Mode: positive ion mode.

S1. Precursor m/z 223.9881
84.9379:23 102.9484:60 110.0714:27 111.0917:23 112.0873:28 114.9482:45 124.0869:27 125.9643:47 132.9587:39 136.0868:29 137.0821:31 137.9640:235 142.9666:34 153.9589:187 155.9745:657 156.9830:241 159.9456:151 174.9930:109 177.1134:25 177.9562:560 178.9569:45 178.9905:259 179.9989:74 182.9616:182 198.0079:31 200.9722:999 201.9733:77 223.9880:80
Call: Reads as inorganic or metal-containing ion. It comes off at 12.0 min.

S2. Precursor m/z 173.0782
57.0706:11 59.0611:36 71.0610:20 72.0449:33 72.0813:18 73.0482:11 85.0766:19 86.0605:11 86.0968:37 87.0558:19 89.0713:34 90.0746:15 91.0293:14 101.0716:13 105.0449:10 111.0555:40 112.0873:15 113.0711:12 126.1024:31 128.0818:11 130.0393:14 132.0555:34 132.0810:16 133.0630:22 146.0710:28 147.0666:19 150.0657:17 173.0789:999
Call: Small ions: 128.0818 C5H10N3O+, 113.0711 C5H9N2O+, 112.0873 C5H10N3+, 111.0555 C5H7N2O+, 105.0449 C6H5N2+, 101.0716 C4H9N2O+, 91.0293 C5H3N2+. No formula scored well. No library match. It comes off at 12.0 min.

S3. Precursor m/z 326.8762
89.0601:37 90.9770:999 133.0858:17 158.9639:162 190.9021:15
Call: Reads as inorganic or metal-containing ion. It comes off at 12.0 min.

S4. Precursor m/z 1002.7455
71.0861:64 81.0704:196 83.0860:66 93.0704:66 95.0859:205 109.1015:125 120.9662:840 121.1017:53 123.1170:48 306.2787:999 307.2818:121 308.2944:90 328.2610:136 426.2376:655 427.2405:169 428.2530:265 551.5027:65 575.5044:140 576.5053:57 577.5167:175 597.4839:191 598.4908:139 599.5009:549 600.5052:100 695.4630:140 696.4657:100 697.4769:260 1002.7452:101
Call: Small ions: 121.1017 C9H13+, 109.1015 C8H13+, 95.0859 C7H11+, 93.0704 C7H9+, 83.0860 C6H11+, 81.0704 C6H9+, 71.0861 C5H11+. No formula scored well. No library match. It comes off at 12.0 min.

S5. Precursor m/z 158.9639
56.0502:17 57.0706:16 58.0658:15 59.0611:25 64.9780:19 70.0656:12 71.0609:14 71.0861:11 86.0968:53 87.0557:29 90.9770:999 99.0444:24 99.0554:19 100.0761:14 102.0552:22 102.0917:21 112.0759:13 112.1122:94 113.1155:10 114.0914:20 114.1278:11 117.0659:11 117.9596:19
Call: Reads as inorganic or metal-containing ion. A better scan would help confirm this. It comes off at 12.1 min.

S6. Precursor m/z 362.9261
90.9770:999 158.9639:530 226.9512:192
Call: Reads as inorganic or metal-containing ion. It comes off at 12.1 min.

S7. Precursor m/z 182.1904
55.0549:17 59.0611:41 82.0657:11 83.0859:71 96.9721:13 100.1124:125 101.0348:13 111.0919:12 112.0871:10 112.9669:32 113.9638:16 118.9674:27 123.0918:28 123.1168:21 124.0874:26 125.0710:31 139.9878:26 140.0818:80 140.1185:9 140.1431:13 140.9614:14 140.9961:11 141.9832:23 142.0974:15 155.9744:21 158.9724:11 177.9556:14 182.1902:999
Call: The ion is C12H24N+. It comes off at 12.1 min.

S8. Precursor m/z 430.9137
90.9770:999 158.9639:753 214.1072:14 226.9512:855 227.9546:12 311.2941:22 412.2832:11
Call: Likely salt cluster ion: C6H6O12Na7+. It comes off at 12.1 min.

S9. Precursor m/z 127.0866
58.0658:295[C3H8N+ (loss of C3H3NO)] 59.0611:885[C2H7N2+ (loss of C4H4O)] 60.0451:196[C2H6NO+ (loss of C4H5N)] 68.0501:156[C4H6N+ (loss of C2H5NO)] 69.0341:320[C4H5O+ (loss of C2H6N2)] 69.0704:146[C5H9+ (loss of CH2N2O)] 70.0657:226[C4H8N+ (loss of C2H3NO)] 81.0704:66 82.0656:300[C5H8N+ (loss of CH3NO)] 83.0859:66 84.0449:104[C4H6NO+ (loss of C2H5N)] 84.0560:85 84.0813:100[C5H10N+ (loss of HNCO)] 85.0401:164[C3H5N2O+ (loss of C3H6)] 85.0517:80 85.0764:810[C4H9N2+ (loss of C2H2O)] 86.0354:72 86.0604:249[C4H8NO+ (loss of C2H3N)] 86.0796:68 86.0969:292 87.0684:59 99.0920:105[C5H11N2+ (loss of CO)] 100.0760:151[C5H10NO+ (loss of HCN)] 109.0762:241[C6H9N2+ (loss of H2O)] 110.0239:133 110.0603:102[C6H8NO+ (loss of NH3)] 111.0919:431 127.0869:999[C6H11N2O+ (precursor)]
Call: Ion C6H11N2O+, likely [M+H]+ of C6H10N2O; structure open. It comes off at 12.1 min.

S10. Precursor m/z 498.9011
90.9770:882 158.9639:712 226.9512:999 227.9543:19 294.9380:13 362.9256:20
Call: Likely salt cluster ion: C7H3O10F6Na6+. It comes off at 12.1 min.

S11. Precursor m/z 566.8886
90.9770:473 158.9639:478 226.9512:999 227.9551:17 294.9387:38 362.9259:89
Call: Reads as inorganic or metal-containing ion. It comes off at 12.1 min.

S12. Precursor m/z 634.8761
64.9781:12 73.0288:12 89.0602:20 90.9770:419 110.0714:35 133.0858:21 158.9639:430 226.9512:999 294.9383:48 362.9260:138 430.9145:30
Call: Reads as inorganic or metal-containing ion. It comes off at 12.1 min.

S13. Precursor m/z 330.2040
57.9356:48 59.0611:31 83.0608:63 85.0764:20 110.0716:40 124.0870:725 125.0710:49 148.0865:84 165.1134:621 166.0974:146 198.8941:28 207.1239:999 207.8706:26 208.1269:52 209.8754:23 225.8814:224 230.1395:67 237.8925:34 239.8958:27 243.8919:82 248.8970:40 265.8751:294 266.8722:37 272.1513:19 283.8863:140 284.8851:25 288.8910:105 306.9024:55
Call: Small ions: 166.0974 C8H12N3O+, 165.1134 C8H13N4+, 124.0870 C6H10N3+, 83.0608 C4H7N2+. No formula scored well. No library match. It comes off at 12.1 min.

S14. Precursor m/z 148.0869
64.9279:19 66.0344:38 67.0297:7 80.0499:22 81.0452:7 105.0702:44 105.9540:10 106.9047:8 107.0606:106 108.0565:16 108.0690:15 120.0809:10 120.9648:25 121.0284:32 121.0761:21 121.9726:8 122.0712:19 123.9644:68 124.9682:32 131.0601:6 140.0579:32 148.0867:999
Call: The ion is C8H10N3+. It comes off at 12.1 min.

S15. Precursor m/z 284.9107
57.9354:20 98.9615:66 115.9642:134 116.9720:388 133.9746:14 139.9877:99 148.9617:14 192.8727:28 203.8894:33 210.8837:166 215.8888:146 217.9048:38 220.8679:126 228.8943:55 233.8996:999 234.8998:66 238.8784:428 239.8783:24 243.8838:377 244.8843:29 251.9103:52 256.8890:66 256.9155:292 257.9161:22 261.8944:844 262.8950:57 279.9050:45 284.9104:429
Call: Reads as inorganic or metal-containing ion. It comes off at 12.1 min.

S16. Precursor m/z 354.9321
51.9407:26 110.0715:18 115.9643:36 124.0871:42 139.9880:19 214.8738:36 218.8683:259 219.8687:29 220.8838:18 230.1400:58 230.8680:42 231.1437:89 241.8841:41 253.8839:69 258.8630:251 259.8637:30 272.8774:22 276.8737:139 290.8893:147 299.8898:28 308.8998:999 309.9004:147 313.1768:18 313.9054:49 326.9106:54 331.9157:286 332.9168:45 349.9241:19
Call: Reads as inorganic or metal-containing ion. It comes off at 12.1 min.

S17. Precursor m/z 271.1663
57.0696:26 81.0691:18 86.0592:34 88.0748:33 95.0845:18 100.0747:98 107.0592:29 116.9720:39 118.0851:17 118.9660:27 124.0870:259[C6H10N3+ (loss of C8H9N3)] 139.9869:25 141.9820:18 148.0868:233[C8H10N3+ (loss of C6H9N3)] 172.0867:36[C10H10N3+ (loss of C4H9N3)] 189.1132:169[C10H13N4+ (loss of C4H6N2)] 190.0966:18 212.2358:27 213.1132:107[C12H13N4+ (loss of C2H6N2)] 219.8876:33 230.1400:241[C12H16N5+ (loss of C2H3N)] 231.1233:32 240.2318:38 247.8782:24 248.8814:21 254.1400:87[C14H16N5+ (loss of NH3)] 254.2475:863 271.1663:999[C14H19N6+ (precursor)]
Call: The ion is C14H19N6+. Another ion of the same compound would help confirm this. It comes off at 12.1 min.

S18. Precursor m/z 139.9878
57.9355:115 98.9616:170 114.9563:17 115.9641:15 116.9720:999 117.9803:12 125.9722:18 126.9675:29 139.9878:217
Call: Reads as inorganic or metal-containing ion. It comes off at 12.1 min.

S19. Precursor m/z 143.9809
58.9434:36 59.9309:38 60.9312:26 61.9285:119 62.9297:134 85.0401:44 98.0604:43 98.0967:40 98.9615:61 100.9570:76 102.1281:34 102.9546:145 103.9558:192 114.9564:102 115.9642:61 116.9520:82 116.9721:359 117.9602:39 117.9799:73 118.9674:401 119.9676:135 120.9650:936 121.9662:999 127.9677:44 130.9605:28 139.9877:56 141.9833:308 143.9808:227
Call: Reads as inorganic or metal-containing ion. It comes off at 12.1 min.

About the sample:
MS platform: Q Exactive
Method: C18 positive ESI Q Exactive Plus
Run type: standard
Title: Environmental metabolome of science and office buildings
Tags: built environment
Repository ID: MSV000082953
